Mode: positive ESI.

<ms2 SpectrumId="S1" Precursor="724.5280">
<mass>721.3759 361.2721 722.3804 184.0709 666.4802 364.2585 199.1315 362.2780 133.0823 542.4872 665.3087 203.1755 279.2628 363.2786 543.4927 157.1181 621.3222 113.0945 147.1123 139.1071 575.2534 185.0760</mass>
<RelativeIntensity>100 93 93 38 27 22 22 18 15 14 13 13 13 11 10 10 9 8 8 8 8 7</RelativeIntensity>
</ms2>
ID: Ion formula probably C41H75NO7P+. This scan alone may not settle the call. Elutes at 541 s.

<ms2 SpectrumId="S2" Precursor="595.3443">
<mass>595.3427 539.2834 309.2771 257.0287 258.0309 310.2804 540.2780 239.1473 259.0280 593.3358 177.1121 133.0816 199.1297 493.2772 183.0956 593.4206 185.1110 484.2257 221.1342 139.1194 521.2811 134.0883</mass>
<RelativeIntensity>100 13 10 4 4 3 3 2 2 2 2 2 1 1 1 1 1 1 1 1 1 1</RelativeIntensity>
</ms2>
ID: Precursor loses C4H8 to 539.2834. Elutes at 557 s.

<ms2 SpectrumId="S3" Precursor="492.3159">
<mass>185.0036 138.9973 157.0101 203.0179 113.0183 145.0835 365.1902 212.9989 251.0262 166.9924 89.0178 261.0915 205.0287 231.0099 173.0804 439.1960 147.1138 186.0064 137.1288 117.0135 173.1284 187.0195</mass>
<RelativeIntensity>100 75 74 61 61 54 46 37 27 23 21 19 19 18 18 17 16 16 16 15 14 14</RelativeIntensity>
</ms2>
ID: Ion formula C24H46NO9+; adduct and structure open. This scan alone may not settle the call. Much of the strong signal is not assigned to this ion. Elutes at 504 s.

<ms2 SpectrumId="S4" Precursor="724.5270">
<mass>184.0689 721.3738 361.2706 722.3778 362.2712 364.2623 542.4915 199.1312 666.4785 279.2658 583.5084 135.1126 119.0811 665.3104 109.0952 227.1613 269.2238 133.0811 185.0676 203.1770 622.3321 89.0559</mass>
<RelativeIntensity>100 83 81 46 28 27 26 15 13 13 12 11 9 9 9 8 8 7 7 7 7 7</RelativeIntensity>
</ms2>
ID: Ion formula probably C41H75NO7P+. This scan alone may not settle the call. Elutes at 539 s.

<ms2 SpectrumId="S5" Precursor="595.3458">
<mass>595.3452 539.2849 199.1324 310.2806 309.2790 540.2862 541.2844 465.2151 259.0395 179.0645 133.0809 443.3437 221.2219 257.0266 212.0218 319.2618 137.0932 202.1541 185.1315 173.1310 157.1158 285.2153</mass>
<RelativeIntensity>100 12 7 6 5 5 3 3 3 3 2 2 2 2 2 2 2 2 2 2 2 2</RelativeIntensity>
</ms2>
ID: Precursor loses C4H8 to 539.2849. Elutes at 558 s.

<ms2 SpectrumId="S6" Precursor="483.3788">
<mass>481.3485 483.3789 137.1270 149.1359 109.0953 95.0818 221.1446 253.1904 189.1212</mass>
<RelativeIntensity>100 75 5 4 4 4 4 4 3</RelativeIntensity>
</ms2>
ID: Ion formula probably C30H52NaO3+. This scan alone may not settle the call. Elutes at 536 s.

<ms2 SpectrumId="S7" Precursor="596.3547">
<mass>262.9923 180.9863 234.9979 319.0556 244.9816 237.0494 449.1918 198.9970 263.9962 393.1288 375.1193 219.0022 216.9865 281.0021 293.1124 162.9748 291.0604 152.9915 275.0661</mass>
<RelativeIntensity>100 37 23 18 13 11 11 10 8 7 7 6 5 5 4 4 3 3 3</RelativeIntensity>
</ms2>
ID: Ion formula probably C28H55NO10P+. This ion alone may not settle the call. Elutes at 511 s.

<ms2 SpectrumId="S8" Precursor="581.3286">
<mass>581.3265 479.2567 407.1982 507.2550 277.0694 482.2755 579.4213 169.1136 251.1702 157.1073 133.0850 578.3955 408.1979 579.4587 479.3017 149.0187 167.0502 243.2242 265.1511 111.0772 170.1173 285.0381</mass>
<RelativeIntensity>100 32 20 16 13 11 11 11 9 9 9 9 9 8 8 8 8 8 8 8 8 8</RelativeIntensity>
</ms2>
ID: Small ions: 170.1173 C9H16NO2+, 157.1073 C6H13N4O+. Elutes at 550 s.

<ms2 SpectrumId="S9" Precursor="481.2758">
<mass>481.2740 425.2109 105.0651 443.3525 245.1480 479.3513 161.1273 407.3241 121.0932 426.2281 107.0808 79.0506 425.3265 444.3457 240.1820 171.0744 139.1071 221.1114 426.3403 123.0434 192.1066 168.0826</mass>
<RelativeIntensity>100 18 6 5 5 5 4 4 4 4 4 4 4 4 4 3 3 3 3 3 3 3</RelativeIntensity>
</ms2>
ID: Ion formula C24H42NaO8+; adduct and structure open. This ion alone may not settle the call. Elutes at 512 s.

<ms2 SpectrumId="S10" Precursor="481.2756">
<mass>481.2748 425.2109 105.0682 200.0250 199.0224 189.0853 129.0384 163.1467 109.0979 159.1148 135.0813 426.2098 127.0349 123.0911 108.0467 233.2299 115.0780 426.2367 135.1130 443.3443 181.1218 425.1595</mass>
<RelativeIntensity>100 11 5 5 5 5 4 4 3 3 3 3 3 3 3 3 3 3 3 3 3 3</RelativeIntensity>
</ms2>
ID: Ion formula C24H42NaO8+; adduct and structure open. This ion alone may not settle the call. Elutes at 511 s.

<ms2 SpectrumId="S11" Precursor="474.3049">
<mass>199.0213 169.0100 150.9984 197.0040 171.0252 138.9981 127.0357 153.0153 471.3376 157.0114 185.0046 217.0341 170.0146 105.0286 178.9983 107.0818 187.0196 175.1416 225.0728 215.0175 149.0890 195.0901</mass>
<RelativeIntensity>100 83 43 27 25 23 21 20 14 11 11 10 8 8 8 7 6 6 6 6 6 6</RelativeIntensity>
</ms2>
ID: Ion formula probably C24H44NO8+. This scan alone may not settle the call. Much of the strong signal is not assigned to this ion. Elutes at 517 s.

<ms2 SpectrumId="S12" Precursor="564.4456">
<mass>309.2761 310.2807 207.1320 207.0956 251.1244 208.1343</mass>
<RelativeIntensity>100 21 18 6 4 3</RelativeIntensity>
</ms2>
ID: Ion formula C30H62NO8+; adduct and structure open. Elutes at 533 s.

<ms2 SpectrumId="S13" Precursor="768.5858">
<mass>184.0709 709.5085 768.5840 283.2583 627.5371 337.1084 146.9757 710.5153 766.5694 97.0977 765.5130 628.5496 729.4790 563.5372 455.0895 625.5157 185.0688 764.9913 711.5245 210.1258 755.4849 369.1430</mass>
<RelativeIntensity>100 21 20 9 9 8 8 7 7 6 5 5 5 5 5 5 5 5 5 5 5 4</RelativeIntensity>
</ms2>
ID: Ion formula probably C44H83NO7P+. Elutes at 556 s.

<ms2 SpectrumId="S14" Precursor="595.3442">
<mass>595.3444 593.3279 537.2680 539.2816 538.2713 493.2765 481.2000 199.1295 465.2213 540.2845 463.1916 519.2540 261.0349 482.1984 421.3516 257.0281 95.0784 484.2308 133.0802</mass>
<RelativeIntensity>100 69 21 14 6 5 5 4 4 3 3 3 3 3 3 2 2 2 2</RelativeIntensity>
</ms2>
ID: Ion formula probably C30H52NaO10+. Elutes at 550 s.

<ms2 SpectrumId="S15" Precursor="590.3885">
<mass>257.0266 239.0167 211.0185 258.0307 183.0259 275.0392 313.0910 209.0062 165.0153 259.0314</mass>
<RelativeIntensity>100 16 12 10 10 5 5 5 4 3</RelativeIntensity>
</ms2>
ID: Ion formula probably C30H56NO10+. Elutes at 549 s.

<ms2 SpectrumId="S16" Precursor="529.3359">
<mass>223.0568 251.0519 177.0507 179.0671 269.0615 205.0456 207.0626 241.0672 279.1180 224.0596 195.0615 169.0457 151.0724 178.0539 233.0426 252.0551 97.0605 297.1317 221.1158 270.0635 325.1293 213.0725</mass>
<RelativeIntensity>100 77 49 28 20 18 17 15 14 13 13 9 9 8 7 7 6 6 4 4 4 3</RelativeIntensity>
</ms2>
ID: Ion formula probably C28H49O9+. This ion alone may not settle the call. Much of the strong signal is not assigned to this ion. Elutes at 524 s.

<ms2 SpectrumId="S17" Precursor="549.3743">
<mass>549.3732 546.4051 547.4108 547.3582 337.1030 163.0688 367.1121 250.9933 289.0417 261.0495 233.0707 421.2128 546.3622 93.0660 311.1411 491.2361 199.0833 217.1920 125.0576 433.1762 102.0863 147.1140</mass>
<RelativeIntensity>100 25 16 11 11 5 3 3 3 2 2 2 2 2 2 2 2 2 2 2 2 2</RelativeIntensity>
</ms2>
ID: Ion formula probably C30H54NaO7+. This ion alone may not settle the call. Elutes at 500 s.

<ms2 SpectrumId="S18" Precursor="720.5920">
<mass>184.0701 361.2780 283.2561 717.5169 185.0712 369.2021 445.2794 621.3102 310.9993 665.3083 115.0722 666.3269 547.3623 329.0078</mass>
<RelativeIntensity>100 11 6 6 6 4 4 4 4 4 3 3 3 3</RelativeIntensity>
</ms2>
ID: Ion formula probably C40H83NO7P+. This scan alone may not settle the call. Elutes at 560 s.

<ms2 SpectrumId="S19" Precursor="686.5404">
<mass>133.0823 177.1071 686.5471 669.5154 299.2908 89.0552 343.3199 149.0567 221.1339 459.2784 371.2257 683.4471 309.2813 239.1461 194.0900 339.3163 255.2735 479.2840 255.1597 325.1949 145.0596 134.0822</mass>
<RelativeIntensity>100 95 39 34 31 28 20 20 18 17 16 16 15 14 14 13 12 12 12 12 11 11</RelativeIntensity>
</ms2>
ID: Ion formula probably C35H76NO11+. This scan alone may not settle the call. Much of the strong signal is not assigned to this ion. Elutes at 516 s.

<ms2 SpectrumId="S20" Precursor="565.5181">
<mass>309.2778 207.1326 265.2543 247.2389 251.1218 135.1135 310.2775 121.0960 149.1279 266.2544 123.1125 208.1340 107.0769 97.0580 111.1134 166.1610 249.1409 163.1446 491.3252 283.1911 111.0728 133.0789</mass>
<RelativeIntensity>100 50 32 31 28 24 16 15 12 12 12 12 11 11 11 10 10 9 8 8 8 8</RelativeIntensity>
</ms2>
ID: Ion formula probably C36H69O4+. Much of the strong signal is not assigned to this ion. Elutes at 541 s.

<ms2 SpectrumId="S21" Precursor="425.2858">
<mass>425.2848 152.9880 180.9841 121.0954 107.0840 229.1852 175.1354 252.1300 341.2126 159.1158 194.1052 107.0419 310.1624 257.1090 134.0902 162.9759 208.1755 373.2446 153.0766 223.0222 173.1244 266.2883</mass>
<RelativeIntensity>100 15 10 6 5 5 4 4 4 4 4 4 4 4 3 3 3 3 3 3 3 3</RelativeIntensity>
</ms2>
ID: Ion formula probably C22H42NaO6+. This scan alone may not settle the call. Elutes at 510 s.

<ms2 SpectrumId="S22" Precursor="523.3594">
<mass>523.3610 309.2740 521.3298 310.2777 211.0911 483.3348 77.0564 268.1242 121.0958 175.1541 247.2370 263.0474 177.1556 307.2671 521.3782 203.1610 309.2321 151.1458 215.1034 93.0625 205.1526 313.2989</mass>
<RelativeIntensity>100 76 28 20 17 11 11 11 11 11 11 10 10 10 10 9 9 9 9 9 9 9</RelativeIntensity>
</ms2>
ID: Ion formula probably C28H52NaO7+. This scan alone may not settle the call. Elutes at 542 s.

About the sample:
Source: Homo sapiens
Mass spectrometer: maXis
Study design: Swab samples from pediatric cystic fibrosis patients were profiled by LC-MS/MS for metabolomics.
Method: maXis LC-MS/MS
Clinical group: pediatric cystic fibrosis
Study: Pediatric CF samples
Keywords: Cystic fibrosis, pediatric
Accession: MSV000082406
